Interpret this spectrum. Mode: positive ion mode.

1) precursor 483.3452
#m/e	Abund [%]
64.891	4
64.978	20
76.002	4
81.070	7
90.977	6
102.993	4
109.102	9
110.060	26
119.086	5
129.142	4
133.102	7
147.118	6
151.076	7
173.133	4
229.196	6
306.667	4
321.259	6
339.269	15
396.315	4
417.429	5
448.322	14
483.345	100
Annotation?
Ion formula probably C29H48NaO4+. tR 312 s.

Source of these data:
Acquired on: maXis II
Sample: run type: standard
Project: Foodomics - Workshop Dataset
